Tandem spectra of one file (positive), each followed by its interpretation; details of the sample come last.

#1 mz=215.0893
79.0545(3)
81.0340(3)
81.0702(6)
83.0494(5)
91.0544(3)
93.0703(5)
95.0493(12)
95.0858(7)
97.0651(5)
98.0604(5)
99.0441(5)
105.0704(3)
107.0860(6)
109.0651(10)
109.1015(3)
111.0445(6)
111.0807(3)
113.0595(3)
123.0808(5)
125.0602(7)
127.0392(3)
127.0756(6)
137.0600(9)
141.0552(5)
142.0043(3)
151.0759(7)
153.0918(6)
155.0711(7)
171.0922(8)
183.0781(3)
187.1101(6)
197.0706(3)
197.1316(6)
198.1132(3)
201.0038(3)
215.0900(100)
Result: By mass alone: 141.0552 C7H9O3+, 105.0704 C8H9+, 98.0604 C5H8NO+, 91.0544 C7H7+, 79.0545 C6H7+. Elutes at 1.9 min.

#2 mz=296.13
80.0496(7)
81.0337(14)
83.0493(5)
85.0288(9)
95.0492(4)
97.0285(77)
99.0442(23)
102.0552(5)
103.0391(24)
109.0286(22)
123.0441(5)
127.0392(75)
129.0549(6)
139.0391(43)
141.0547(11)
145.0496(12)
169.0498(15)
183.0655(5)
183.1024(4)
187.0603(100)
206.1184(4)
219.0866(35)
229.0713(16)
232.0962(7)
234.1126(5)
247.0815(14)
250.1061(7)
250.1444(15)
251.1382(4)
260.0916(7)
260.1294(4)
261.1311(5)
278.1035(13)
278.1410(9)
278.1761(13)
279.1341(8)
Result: By mass alone: 141.0547 C7H9O3+, 139.0391 C7H7O3+, 129.0549 C6H9O3+, 127.0392 C6H7O3+, 123.0441 C7H7O2+, 109.0286 C6H5O2+, 103.0391 C4H7O3+, 99.0442 C5H7O2+, 97.0285 C5H5O2+, 85.0288 C4H5O2+, 83.0493 C5H7O+, 81.0337 C5H5O+, 80.0496 C5H6N+. Elutes at 2.3 min.

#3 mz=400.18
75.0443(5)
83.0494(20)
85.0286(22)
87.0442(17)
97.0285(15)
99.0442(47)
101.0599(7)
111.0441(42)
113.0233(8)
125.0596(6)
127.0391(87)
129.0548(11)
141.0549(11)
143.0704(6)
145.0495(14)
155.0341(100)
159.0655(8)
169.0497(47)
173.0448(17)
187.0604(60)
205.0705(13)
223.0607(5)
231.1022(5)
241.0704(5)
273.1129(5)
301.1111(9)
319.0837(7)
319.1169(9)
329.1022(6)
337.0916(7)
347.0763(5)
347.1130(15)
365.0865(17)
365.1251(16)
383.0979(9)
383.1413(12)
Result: By mass alone: 173.0448 C7H9O5+, 159.0655 C7H11O4+, 155.0341 C7H7O4+, 143.0704 C7H11O3+, 141.0549 C7H9O3+, 129.0548 C6H9O3+, 127.0391 C6H7O3+, 125.0596 C7H9O2+, 113.0233 C5H5O3+, 111.0441 C6H7O2+, 101.0599 C5H9O2+, 99.0442 C5H7O2+, 97.0285 C5H5O2+, 87.0442 C4H7O2+, 85.0286 C4H5O2+, 83.0494 C5H7O+, 75.0443 C3H7O2+. Elutes at 2.6 min.

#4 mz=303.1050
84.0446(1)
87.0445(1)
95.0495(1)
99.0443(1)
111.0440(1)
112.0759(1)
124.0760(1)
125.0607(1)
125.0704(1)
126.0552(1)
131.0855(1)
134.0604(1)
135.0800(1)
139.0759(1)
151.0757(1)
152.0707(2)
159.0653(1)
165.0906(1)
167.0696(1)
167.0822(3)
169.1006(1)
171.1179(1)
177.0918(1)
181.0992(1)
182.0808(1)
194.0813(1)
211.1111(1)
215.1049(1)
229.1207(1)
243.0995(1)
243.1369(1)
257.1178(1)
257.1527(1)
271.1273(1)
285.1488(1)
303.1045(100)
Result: By mass alone: 169.1006 C13H13+, 152.0707 C8H10NO2+, 139.0759 C8H11O2+, 131.0855 C10H11+, 126.0552 C6H8NO2+, 124.0760 C7H10NO+, 112.0759 C6H10NO+, 111.0440 C6H7O2+, 99.0443 C5H7O2+, 95.0495 C6H7O+, 87.0445 C4H7O2+, 84.0446 C4H6NO+. Elutes at 1.7 min.

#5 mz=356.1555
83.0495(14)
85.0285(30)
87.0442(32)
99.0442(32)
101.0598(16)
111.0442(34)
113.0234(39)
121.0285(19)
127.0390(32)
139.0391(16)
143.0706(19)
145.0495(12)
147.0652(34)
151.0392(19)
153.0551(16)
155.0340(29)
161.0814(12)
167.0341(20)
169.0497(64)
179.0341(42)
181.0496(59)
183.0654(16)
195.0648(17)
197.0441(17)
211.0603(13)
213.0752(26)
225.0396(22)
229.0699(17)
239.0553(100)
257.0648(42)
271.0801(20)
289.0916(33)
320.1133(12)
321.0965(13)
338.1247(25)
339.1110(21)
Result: By mass alone: 153.0551 C8H9O3+, 143.0706 C7H11O3+, 139.0391 C7H7O3+, 127.0390 C6H7O3+, 113.0234 C5H5O3+, 111.0442 C6H7O2+, 101.0598 C5H9O2+, 99.0442 C5H7O2+, 87.0442 C4H7O2+, 85.0285 C4H5O2+, 83.0495 C5H7O+. Elutes at 2.6 min.

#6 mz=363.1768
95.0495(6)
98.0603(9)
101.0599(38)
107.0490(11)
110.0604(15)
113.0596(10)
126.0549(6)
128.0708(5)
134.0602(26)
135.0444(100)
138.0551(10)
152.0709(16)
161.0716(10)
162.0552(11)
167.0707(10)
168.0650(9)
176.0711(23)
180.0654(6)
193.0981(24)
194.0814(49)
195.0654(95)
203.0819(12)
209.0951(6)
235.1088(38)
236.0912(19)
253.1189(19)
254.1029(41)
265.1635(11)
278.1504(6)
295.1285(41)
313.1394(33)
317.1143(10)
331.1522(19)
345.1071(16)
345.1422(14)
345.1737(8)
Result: By mass alone: 152.0709 C8H10NO2+, 138.0551 C7H8NO2+, 128.0708 C6H10NO2+, 126.0549 C6H8NO2+, 113.0596 C6H9O2+, 110.0604 C6H8NO+, 107.0490 C7H7O+, 101.0599 C5H9O2+, 98.0603 C5H8NO+, 95.0495 C6H7O+. Elutes at 2.2 min.

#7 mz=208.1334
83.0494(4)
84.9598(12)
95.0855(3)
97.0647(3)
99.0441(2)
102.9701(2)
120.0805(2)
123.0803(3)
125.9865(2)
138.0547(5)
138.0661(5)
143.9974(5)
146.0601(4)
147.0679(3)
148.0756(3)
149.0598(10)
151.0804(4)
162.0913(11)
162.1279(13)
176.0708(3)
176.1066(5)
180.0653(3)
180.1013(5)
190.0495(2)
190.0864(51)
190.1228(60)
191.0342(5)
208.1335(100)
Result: By mass alone: 162.1279 C11H16N+, 138.0661 C6H8N3O+, 123.0803 C8H11O+, 97.0647 C6H9O+, 95.0855 C7H11+, 83.0494 C5H7O+. Elutes at 2.7 min.

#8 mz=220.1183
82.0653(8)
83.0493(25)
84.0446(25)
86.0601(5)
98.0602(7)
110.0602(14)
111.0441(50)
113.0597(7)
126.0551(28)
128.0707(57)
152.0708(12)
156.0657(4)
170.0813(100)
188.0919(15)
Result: By mass alone: 128.0707 C6H10NO2+, 113.0597 C6H9O2+, 98.0602 C5H8NO+, 86.0601 C4H8NO+, 84.0446 C4H6NO+, 83.0493 C5H7O+, 82.0653 C5H8N+. Elutes at 1.7 min.

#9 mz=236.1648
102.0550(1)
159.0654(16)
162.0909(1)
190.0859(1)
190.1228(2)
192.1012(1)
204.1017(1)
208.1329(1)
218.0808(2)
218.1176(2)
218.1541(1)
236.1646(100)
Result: By mass alone: 102.0550 C4H8NO2+. Elutes at 2.7 min.

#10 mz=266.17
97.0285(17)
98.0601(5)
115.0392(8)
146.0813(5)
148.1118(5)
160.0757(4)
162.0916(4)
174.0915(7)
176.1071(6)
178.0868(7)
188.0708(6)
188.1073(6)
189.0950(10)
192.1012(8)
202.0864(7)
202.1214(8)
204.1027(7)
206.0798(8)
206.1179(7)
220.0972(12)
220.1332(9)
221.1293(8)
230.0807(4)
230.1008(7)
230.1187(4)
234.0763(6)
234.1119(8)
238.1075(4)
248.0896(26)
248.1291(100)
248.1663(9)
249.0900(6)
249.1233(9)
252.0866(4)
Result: By mass alone: 148.1118 C10H14N+. Elutes at 2.8 min.

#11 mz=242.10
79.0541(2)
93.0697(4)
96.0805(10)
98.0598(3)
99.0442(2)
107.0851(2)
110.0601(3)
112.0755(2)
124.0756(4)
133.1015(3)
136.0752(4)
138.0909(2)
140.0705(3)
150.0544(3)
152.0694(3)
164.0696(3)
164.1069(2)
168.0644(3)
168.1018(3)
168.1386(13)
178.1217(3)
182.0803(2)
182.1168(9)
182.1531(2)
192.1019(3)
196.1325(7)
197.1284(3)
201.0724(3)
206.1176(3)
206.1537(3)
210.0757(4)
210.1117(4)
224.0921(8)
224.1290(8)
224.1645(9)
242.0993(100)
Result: By mass alone: 107.0851 C8H11+, 99.0442 C5H7O2+, 96.0805 C6H10N+, 79.0541 C6H7+. Elutes at 1.8 min.

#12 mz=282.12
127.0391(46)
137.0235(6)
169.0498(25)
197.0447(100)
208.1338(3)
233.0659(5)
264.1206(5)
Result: Unassigned. Elutes at 2.6 min.

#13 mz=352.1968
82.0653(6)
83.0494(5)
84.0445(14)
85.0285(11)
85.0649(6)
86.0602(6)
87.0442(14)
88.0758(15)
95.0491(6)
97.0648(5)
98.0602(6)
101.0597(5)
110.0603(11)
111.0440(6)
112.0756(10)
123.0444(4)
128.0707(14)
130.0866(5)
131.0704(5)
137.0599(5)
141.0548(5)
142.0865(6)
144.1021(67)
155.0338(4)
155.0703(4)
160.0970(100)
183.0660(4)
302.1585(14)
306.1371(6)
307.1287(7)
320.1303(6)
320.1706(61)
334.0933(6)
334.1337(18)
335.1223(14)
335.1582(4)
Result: By mass alone: 160.0970 C7H14NO3+, 144.1021 C7H14NO2+, 142.0865 C7H12NO2+, 141.0548 C7H9O3+, 131.0704 C6H11O3+, 128.0707 C6H10NO2+, 112.0756 C6H10NO+, 111.0440 C6H7O2+, 110.0603 C6H8NO+, 98.0602 C5H8NO+, 95.0491 C6H7O+, 88.0758 C4H10NO+, 87.0442 C4H7O2+, 86.0602 C4H8NO+, 85.0649 C5H9O+, 85.0285 C4H5O2+, 84.0445 C4H6NO+, 83.0494 C5H7O+, 82.0653 C5H8N+. Elutes at 2.6 min.

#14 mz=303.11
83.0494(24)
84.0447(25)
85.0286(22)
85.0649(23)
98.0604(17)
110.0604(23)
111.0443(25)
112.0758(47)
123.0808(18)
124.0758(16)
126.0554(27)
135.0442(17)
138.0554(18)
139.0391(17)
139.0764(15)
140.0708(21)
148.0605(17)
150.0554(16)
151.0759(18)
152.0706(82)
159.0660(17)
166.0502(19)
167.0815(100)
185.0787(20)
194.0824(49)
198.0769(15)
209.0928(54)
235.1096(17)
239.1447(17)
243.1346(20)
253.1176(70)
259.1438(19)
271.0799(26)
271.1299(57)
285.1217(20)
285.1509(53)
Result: By mass alone: 167.0815 C8H11N2O2+, 152.0706 C8H10NO2+, 151.0759 C9H11O2+, 140.0708 C7H10NO2+, 139.0391 C7H7O3+, 138.0554 C7H8NO2+, 126.0554 C6H8NO2+, 124.0758 C7H10NO+, 123.0808 C8H11O+, 112.0758 C6H10NO+, 111.0443 C6H7O2+, 110.0604 C6H8NO+, 98.0604 C5H8NO+, 85.0649 C5H9O+, 85.0286 C4H5O2+, 84.0447 C4H6NO+, 83.0494 C5H7O+. Elutes at 1.8 min.

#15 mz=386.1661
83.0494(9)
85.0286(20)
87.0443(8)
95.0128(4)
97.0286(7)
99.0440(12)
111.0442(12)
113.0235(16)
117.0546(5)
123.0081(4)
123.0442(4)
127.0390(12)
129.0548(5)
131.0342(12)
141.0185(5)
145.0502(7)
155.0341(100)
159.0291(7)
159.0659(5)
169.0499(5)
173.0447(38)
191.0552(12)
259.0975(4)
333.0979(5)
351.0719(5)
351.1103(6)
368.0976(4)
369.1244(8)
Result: By mass alone: 159.0291 C6H7O5+, 155.0341 C7H7O4+, 131.0342 C5H7O4+, 127.0390 C6H7O3+, 113.0235 C5H5O3+, 111.0442 C6H7O2+, 99.0440 C5H7O2+, 97.0286 C5H5O2+, 87.0443 C4H7O2+, 85.0286 C4H5O2+, 83.0494 C5H7O+. Elutes at 1.7 min.

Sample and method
Source given for the study: environmental samples
Instrument: Q Exactive
This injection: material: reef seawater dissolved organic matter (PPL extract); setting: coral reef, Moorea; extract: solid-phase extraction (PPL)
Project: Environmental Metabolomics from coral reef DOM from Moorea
